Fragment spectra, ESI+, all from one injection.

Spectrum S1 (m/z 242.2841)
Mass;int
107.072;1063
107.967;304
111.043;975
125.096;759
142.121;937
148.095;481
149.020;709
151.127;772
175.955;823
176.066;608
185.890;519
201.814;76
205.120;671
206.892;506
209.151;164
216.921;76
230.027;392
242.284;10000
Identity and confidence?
Tentative composition C16H36N+. RT 9.2 min.

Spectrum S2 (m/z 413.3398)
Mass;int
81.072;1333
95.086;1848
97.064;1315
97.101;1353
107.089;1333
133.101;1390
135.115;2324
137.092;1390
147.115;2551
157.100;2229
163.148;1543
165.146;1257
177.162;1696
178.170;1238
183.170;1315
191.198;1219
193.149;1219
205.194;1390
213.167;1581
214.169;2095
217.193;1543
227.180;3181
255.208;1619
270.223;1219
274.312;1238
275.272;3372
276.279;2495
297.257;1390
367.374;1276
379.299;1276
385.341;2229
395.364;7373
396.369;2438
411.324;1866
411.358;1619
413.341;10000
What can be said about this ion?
Tentative composition C28H45O2+. This scan alone may not settle the call. RT 8.1 min.

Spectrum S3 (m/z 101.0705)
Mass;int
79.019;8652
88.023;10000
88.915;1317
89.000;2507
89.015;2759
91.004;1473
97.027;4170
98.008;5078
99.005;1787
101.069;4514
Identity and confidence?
Tentative composition C4H9N2O+. This scan alone may not settle the call. Some main peaks are unassigned, so the spectrum may be mixed. RT 10.0 min.

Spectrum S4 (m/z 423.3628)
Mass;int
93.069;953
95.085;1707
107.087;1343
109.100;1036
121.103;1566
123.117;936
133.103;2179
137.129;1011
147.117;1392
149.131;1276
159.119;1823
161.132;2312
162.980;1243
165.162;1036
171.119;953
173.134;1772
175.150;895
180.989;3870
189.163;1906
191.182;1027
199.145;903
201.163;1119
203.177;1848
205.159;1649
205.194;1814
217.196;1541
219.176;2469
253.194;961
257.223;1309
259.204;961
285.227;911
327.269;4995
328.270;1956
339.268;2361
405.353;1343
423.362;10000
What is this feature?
Ion C30H47O+, likely [M+H]+ of C30H46O; structure open. RT 8.5 min.

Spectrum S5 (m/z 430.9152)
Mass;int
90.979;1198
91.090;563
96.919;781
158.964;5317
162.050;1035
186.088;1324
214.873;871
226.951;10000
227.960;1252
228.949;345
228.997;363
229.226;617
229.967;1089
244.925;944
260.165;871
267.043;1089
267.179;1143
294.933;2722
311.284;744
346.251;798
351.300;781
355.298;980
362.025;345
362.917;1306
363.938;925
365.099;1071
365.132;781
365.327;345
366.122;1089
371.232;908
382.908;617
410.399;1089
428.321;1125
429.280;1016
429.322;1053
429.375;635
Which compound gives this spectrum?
Reads as inorganic or metal-containing ion. This scan alone may not settle the call. RT 10.0 min.

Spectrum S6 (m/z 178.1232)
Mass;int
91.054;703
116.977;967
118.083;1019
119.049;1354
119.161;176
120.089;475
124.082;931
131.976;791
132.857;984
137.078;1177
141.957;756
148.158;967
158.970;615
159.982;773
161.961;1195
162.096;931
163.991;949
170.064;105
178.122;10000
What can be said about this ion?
Tentative composition C11H16NO+. RT 10.0 min.

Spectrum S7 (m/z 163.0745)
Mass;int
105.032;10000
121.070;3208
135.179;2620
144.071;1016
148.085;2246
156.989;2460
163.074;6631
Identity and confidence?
Tentative composition C10H11O2+. This scan alone may not settle the call. RT 9.1 min.

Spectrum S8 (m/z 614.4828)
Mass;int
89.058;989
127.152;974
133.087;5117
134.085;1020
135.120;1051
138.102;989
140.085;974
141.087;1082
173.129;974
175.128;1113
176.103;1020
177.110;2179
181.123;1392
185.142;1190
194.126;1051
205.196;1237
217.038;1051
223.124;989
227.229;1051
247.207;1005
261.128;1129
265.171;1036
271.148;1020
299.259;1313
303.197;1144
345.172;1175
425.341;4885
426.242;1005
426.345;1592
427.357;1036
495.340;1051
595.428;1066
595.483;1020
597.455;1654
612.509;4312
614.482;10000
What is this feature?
Mass differences fit NH3 to 597.455. Fragments with one fitting formula: 138.102 C7H12N3+. RT 8.1 min.

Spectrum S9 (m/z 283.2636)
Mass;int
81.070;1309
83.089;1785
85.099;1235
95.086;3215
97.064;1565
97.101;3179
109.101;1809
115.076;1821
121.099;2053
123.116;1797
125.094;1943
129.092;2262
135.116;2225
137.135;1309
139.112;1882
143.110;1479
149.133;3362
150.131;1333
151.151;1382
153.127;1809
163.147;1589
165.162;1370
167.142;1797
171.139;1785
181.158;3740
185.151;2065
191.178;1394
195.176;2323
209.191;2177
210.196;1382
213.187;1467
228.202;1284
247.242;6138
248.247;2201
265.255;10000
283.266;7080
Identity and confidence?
Mass differences fit 2 H2O to 247.242. Fragments with one fitting formula: 171.139 C10H19O2+, 129.092 C7H13O2+, 123.116 C9H15+, 115.076 C6H11O2+, 109.101 C8H13+, 97.101 C7H13+, 95.086 C7H11+, 81.070 C6H9+. RT 7.8 min.

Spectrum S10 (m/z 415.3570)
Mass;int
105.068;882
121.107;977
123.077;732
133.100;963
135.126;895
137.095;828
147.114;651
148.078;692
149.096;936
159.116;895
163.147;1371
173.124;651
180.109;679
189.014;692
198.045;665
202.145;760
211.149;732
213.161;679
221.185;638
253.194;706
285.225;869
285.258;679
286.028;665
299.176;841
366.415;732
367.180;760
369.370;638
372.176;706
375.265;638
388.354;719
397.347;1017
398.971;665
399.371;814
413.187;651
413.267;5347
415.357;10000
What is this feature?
Tentative composition C28H47O2+. RT 8.5 min.

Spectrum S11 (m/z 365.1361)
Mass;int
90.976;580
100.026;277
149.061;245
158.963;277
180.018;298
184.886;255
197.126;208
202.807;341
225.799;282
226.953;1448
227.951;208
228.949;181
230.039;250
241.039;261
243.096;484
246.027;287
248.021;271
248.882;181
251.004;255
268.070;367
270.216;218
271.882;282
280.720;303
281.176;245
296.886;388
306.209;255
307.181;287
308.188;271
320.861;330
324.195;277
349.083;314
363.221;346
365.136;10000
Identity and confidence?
Tentative composition C20H22NaO5+. Another ion of the same compound would help confirm this. RT 9.9 min.

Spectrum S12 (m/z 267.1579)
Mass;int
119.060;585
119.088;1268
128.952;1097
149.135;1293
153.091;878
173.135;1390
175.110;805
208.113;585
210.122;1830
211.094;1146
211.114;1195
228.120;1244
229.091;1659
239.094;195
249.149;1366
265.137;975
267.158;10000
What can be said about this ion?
Tentative composition C13H24NaO4+. This scan alone may not settle the call. RT 9.0 min.

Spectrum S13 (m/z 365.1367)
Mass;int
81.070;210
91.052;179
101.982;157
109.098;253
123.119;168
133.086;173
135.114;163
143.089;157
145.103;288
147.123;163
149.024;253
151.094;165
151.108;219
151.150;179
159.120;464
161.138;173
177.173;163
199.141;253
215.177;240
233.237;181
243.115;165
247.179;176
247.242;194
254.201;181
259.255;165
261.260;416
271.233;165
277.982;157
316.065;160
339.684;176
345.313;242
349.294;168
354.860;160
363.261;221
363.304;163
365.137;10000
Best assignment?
The ion is C20H22NaO5+. Another ion of the same compound would help confirm this. RT 8.1 min.

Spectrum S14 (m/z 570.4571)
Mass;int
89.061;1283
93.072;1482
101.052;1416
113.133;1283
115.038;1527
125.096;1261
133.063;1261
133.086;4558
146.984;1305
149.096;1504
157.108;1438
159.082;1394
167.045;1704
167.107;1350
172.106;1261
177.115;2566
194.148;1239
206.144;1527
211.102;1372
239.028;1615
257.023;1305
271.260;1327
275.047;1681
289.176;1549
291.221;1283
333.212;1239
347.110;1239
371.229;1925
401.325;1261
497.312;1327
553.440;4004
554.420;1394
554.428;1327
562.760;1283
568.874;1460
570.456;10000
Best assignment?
Fragments with one fitting formula: 157.108 C6H13N4O+, 133.086 C6H13O3+, 125.096 C8H13O+, 113.133 C8H17+, 89.061 C4H9O2+. Possible markers: 133.086 (polyethylene glycol unit), 89.061 (polyethylene glycol unit). RT 8.2 min.

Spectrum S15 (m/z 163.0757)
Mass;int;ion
90.976;1790;
105.033;4185;C7H5O+
122.074;1470;C8H10O+•
124.092;639;
148.083;2205;
163.074;10000;precursor
Which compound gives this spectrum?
Ion C10H11O2+, likely [M+H]+ of C10H10O2; structure open. RT 9.9 min.
Chance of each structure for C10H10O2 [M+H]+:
- 3-methyl-2,4-benzodioxepine, CC1OC=c2ccccc2=CO1 (0.18)
- Benzoylacetone, CC(=O)CC(=O)c1ccccc1 (0.16)
- Allyl benzoate, C=CCOC(=O)c1ccccc1 (0.15)
- something else (0.51)

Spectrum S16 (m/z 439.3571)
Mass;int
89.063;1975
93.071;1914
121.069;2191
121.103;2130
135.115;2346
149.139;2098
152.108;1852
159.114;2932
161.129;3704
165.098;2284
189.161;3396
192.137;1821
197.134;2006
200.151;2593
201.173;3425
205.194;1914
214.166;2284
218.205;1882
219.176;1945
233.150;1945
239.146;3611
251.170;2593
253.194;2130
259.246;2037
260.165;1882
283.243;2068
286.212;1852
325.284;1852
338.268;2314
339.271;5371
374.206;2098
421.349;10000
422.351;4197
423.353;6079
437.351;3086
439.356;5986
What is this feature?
The ion is C30H47O2+. Some main peaks are unassigned, so the spectrum may be mixed. RT 8.0 min.

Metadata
Species: Homo sapiens
Acquired on: maXis
Preparation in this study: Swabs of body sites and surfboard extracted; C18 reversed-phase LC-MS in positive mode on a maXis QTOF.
Sample: method: C18 reversed phase, positive mode, maXis; material: surfboard surface swab
Study: Surferbiome Ireland
Tags: surfer, american gut
